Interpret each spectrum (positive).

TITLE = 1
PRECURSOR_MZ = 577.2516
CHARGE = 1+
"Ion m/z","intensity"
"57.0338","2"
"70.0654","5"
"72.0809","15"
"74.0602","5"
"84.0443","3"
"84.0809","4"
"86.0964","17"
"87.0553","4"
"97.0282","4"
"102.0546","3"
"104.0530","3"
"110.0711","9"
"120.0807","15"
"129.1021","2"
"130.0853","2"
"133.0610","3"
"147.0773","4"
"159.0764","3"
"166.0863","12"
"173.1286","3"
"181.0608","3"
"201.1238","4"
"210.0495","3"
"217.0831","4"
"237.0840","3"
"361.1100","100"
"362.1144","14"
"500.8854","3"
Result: Fragments with one fitting formula: 120.0807 C8H10N+, 110.0711 C5H8N3+, 86.0964 C5H12N+, 72.0809 C4H10N+, 70.0654 C4H8N+. Often a marker: 86.0964 (leucine or isoleucine immonium); isomers are possible. Observed at 31 s.

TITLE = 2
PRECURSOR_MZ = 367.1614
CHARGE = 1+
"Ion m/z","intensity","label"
"60.0448","88","C2H6NO+"
"70.0654","19","C4H8N+"
"72.0810","34","C4H10N+"
"74.0603","15","C3H8NO+"
"84.0443","7","C4H6NO+"
"84.0810","9","C5H10N+"
"86.0964","28","C5H12N+"
"87.0552","7","C3H7N2O+"
"90.9766","16",""
"110.0712","83","C5H8N3+"
"115.0502","21","C4H7N2O2+"
"116.0707","8","C5H10NO2+"
"120.0807","100","C8H10N+"
"136.0755","15","C8H10NO+"
"148.0601","8","C5H10NO4+"
"157.0608","21","C6H9N2O3+"
"164.1175","7","C9H14N3+"
"166.0864","8","C9H12NO2+"
"185.0559","17","C7H9N2O4+"
"191.1175","30","C11H15N2O+"
"202.0822","51","C7H12N3O4+"
"209.1395","55","C10H17N4O+"
"221.1284","73","C12H17N2O2+"
"237.1345","36","C11H17N4O2+"
"249.1231","17","C13H17N2O3+"
"251.1499","16",""
"252.0725","9",""
"304.1276","21","C15H18N3O4+ (loss of CH5NO2)"
Result: Tentatively Ser-Asn-Phe, NC(=O)CC(NC(=O)C(N)CO)C(=O)NC(Cc1ccccc1)C(=O)O or a related isomer (C16H22N4O6, [M+H]+). Confidence 0.53. Observed at 54 s.
Chance of each structure for C16H22N4O6 [M+H]+: 0.53 Ser-Asn-Phe, NC(=O)CC(NC(=O)C(N)CO)C(=O)NC(Cc1ccccc1)C(=O)O; 0.47 something else

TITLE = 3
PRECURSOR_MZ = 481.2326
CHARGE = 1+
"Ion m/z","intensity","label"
"70.0653","50","C4H8N+"
"72.0811","24","C4H10N+"
"84.0446","5","C4H6NO+"
"84.0810","6","C5H10N+"
"86.0965","79","C5H12N+"
"89.0594","8",""
"91.9272","8",""
"110.0710","6",""
"116.0698","7","C5H10NO2+"
"120.0803","24","C8H10N+"
"137.0600","5","C8H9O2+"
"140.0671","9",""
"159.0913","6","C10H11N2+"
"215.0667","5",""
"229.1552","10",""
"481.2319","100","C25H34N2NaO6+ (precursor)"
Result: Tentative composition C25H34N2NaO6+. Another ion of the same compound would help confirm this. Confidence 0.63. Observed at 182 s.

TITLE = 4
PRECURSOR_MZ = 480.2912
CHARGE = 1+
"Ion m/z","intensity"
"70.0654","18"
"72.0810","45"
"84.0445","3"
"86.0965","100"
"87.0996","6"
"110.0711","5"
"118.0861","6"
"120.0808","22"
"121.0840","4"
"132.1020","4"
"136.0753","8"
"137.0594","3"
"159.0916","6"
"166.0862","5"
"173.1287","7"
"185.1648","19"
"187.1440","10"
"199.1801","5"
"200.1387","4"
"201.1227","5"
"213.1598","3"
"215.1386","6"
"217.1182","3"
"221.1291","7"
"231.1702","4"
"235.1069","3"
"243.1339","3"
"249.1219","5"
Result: Fragments with one fitting formula: 159.0916 C10H11N2+, 120.0808 C8H10N+, 118.0861 C5H12NO2+, 86.0965 C5H12N+, 72.0810 C4H10N+, 70.0654 C4H8N+. Often a marker: 120.0808 (phenylalanine immonium), 86.0965 (leucine or isoleucine immonium), 70.0654 (proline immonium); isomers are possible. Observed at 160 s.

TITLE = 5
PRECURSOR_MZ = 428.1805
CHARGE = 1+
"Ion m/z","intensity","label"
"70.0654","30","C4H8N+"
"72.0811","17","C4H10N+"
"74.0603","2",""
"84.0809","5","C5H10N+"
"86.0965","100","C5H12N+"
"116.0705","2",""
"118.0863","2",""
"120.0807","51","C8H10N+"
"130.0648","7","C9H8N+"
"132.1017","2",""
"157.1333","18","C8H17N2O+"
"166.0860","9","C9H12NO2+"
"172.0754","2",""
"175.0856","11","C10H11N2O+"
"177.0545","4","C10H9O3+"
"185.1280","18","C9H17N2O2+"
"190.0855","5","C11H12NO2+"
"199.1801","6",""
"217.0977","4","C12H13N2O2+"
"227.1759","2",""
"235.1074","56","C12H15N2O3+"
"236.1108","6",""
"245.1859","14",""
"248.0657","18","C11H10N3O4+"
"263.1017","5","C13H15N2O4+"
"298.2114","5",""
"411.2852","2",""
Result: Tentatively Asp-Phe-Phe, NC(CC(=O)O)C(=O)NC(Cc1ccccc1)C(=O)NC(Cc1ccccc1)C(=O)O or a related isomer (C22H25N3O6, [M+H]+). Confidence 0.51. Observed at 162 s.

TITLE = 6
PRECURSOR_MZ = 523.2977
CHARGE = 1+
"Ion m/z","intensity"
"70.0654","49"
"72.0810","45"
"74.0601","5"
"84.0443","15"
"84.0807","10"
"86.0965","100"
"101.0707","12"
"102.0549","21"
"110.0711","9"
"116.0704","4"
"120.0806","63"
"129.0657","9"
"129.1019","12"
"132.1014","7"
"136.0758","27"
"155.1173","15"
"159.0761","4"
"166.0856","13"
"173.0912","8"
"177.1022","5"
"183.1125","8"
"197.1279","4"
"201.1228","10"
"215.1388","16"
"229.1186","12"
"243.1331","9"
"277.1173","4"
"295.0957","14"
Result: Fragments with one fitting formula: 173.0912 C7H13N2O3+, 136.0758 C8H10NO+, 129.0657 C5H9N2O2+, 120.0806 C8H10N+, 110.0711 C5H8N3+, 102.0549 C4H8NO2+, 101.0707 C4H9N2O+, 86.0965 C5H12N+, 84.0807 C5H10N+, 84.0443 C4H6NO+, 72.0810 C4H10N+, 70.0654 C4H8N+. Often a marker: 136.0758 (tyrosine immonium), 120.0806 (phenylalanine immonium), 86.0965 (leucine or isoleucine immonium); isomers are possible. Tentative formulas, best first: C25H44N2NaO8+, score 0.14. Observed at 131 s.

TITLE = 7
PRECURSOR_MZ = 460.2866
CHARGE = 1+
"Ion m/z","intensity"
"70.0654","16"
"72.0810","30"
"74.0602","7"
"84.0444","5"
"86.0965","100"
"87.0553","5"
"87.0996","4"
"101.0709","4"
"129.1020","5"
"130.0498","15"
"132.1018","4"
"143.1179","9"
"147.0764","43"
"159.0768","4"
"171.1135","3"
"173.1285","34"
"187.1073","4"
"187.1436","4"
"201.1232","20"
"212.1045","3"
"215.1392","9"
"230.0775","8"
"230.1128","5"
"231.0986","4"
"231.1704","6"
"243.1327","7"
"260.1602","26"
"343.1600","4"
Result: Fragments with one fitting formula: 147.0764 C5H11N2O3+, 143.1179 C7H15N2O+, 130.0498 C5H8NO3+, 86.0965 C5H12N+, 74.0602 C3H8NO+, 72.0810 C4H10N+, 70.0654 C4H8N+. Often a marker: 86.0965 (leucine or isoleucine immonium), 70.0654 (proline immonium); isomers are possible. Observed at 114 s.

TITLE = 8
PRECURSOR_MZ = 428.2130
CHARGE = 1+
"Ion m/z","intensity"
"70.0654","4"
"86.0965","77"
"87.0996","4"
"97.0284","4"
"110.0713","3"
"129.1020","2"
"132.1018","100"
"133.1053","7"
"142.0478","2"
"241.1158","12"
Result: Fragments with one fitting formula: 86.0965 C5H12N+. Often a marker: 86.0965 (leucine or isoleucine immonium); isomers are possible. Observed at 24 s.

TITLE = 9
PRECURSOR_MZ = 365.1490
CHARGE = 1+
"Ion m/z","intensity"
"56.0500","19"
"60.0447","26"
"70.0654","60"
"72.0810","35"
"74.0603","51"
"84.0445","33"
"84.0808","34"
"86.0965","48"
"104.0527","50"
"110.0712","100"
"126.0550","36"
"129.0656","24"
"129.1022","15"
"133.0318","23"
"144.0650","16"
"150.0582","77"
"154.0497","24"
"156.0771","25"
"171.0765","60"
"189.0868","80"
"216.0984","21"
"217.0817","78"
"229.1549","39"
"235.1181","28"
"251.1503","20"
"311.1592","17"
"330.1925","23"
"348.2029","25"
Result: Fragments with one fitting formula: 144.0650 C6H10NO3+, 129.1022 C6H13N2O+, 129.0656 C5H9N2O2+, 126.0550 C6H8NO2+, 86.0965 C5H12N+, 84.0808 C5H10N+, 84.0445 C4H6NO+, 74.0603 C3H8NO+, 72.0810 C4H10N+, 70.0654 C4H8N+, 60.0447 C2H6NO+, 56.0500 C3H6N+. Often a marker: 86.0965 (leucine or isoleucine immonium), 84.0808 (lysine or pipecolate immonium), 84.0445 (glutamate or glutamine fragment); isomers are possible. Tentative formulas, best first: C13H25N4O6S+, score 0.24. Observed at 29 s.

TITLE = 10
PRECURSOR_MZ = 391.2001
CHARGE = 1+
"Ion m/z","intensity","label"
"57.0703","10","C4H9+"
"70.0654","5","C4H8N+"
"71.0858","16","C5H11+"
"72.0809","6","C4H10N+"
"74.0603","10","C3H8NO+"
"84.0446","5","C4H6NO+"
"84.0807","6","C5H10N+"
"86.0965","27","C5H12N+"
"87.0998","3",""
"101.0709","2",""
"104.0528","10",""
"110.0710","2",""
"129.1021","7","C6H13N2O+"
"130.0497","18","C5H8NO3+"
"132.1018","6","C6H14NO2+"
"136.0754","3",""
"140.0679","6",""
"143.1175","5","C7H15N2O+"
"147.0764","40","C5H11N2O3+"
"149.0233","100","C8H5O3+"
"150.0266","7",""
"167.0342","12",""
"169.1330","2",""
"172.1151","10",""
"173.1281","6","C8H17N2O2+"
"215.1392","5","C10H19N2O3+"
"217.1370","17",""
"260.1602","5","C11H22N3O4+"
Result: Likely Pro-Phe-Gln, NC(=O)CCC(NC(=O)C(Cc1ccccc1)NC(=O)C1CCCN1)C(=O)O or a close isomer (C19H26N4O5, [M+H]+). Confidence 0.72. Observed at 54 s.
Chance of each structure for C19H26N4O5 [M+H]+: 0.72 Pro-Phe-Gln, NC(=O)CCC(NC(=O)C(Cc1ccccc1)NC(=O)C1CCCN1)C(=O)O; 0.28 something else

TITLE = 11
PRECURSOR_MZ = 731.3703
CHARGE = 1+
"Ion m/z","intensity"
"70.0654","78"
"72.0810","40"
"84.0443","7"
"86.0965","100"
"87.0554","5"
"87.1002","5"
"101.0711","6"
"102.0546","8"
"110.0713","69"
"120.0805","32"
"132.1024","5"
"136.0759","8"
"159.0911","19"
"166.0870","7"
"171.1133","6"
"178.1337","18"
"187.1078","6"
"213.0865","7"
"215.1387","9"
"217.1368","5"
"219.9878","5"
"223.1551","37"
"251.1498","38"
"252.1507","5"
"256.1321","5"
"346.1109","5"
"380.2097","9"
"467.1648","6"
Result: Fragments with one fitting formula: 166.0870 C9H12NO2+, 159.0911 C10H11N2+, 136.0759 C8H10NO+, 120.0805 C8H10N+, 102.0546 C4H8NO2+, 101.0711 C4H9N2O+, 87.0554 C3H7N2O+, 86.0965 C5H12N+, 84.0443 C4H6NO+, 72.0810 C4H10N+, 70.0654 C4H8N+. Often a marker: 159.0911 (tryptophan immonium), 120.0805 (phenylalanine immonium), 86.0965 (leucine or isoleucine immonium); isomers are possible. Observed at 170 s.

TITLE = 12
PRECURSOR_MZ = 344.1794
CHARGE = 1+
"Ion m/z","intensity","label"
"70.0654","90","C4H8N+"
"72.0810","100","C4H10N+"
"84.0444","14","C4H6NO+"
"84.0809","10","C5H10N+"
"86.0965","42","C5H12N+"
"102.0550","8","C4H8NO2+"
"110.0712","13","C5H8N3+"
"116.0706","32","C5H10NO2+"
"118.0862","49","C5H12NO2+"
"129.1021","13","C6H13N2O+"
"133.0605","8","C4H9N2O3+"
"156.0770","8","C6H10N3O2+"
"157.1337","5","C8H17N2O+"
"163.0751","5","C10H11O2+"
"171.1491","18","C9H19N2O+"
"181.0970","46","C9H13N2O2+"
"182.1009","5",""
"185.1286","6","C9H17N2O2+"
"185.1647","18","C10H21N2O+"
"187.1075","11","C8H15N2O3+"
"199.1440","8","C10H19N2O2+"
"201.1230","13","C9H17N2O3+"
"209.0920","43","C10H13N2O3+"
"210.0942","5",""
"213.1596","9","C11H21N2O2+"
"215.1396","9","C10H19N2O3+"
"229.1183","9","C10H17N2O4+"
"230.1130","14","C9H16N3O4+"
Result: Likely Glu-Val-Pro, CC(C)C(NC(=O)C(N)CCC(=O)O)C(=O)N1CCCC1C(=O)O or a close isomer (C15H25N3O6, [M+H]+). Confidence 0.72. Observed at 34 s.
Chance of each structure for C15H25N3O6 [M+H]+: 0.72 Glu-Val-Pro, CC(C)C(NC(=O)C(N)CCC(=O)O)C(=O)N1CCCC1C(=O)O; 0.04 Glu-Pro-Val, CC(C)C(NC(=O)C1CCCN1C(=O)C(N)CCC(=O)O)C(=O)O; 0.24 something else

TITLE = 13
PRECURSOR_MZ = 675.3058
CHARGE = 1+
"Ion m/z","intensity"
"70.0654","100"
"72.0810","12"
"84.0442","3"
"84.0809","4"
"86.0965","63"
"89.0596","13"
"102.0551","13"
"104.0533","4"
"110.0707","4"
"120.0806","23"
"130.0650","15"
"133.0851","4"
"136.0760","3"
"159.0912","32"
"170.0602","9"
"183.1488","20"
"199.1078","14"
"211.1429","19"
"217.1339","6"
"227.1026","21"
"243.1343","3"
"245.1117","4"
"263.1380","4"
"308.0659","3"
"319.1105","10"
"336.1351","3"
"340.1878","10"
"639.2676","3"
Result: Fragments with one fitting formula: 159.0912 C10H11N2+, 130.0650 C9H8N+, 120.0806 C8H10N+, 102.0551 C4H8NO2+, 89.0596 C4H9O2+, 86.0965 C5H12N+, 72.0810 C4H10N+, 70.0654 C4H8N+. Often a marker: 159.0912 (tryptophan immonium), 120.0806 (phenylalanine immonium), 86.0965 (leucine or isoleucine immonium); isomers are possible. Observed at 177 s.

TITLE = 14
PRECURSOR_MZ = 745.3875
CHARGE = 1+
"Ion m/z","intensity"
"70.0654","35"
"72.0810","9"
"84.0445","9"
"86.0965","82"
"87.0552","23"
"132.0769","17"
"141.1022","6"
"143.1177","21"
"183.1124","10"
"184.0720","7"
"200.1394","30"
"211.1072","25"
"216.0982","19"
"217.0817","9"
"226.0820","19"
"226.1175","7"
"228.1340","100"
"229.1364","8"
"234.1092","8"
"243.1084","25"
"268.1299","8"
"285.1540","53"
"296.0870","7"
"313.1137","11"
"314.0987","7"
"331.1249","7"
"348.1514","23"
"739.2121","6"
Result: Fragments with one fitting formula: 87.0552 C3H7N2O+, 86.0965 C5H12N+, 84.0445 C4H6NO+, 72.0810 C4H10N+, 70.0654 C4H8N+. Often a marker: 70.0654 (proline immonium); isomers are possible. Observed at 112 s.

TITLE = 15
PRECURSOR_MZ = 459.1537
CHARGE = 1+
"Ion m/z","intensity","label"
"70.0654","17","C4H8N+"
"72.0810","15","C4H10N+"
"84.0444","2",""
"86.0965","70","C5H12N+"
"87.0999","8",""
"104.0527","8",""
"110.0709","2",""
"116.0701","3","C5H10NO2+"
"120.0807","7","C8H10N+"
"125.0961","2",""
"132.1017","3","C6H14NO2+"
"133.0315","8",""
"146.1181","2",""
"150.0584","19",""
"186.1674","2",""
"187.1441","23",""
"199.1796","4",""
"201.1221","2",""
"214.1626","2",""
"215.1395","10",""
"227.1754","2",""
"228.1796","3",""
"231.1711","2",""
"232.0706","22","C11H13NaO4+•"
"245.1855","9",""
"246.1883","3",""
"431.0385","3",""
"459.1541","100","C24H24N2NaO6+ (precursor)"
Result: Tentative composition C24H24N2NaO6+. Another ion of the same compound would help confirm this. Confidence 0.79. Observed at 172 s.

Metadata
Organism: Mus musculus
Mass spectrometer: Q Exactive
Preparation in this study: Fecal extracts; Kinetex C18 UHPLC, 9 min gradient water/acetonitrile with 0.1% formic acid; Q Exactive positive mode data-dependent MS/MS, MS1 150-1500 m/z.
Method: C18 UHPLC, Q Exactive, positive mode
Material: feces
Strain: C57BL/6N
Project: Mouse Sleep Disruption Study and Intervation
Tags: Sleep Disruption
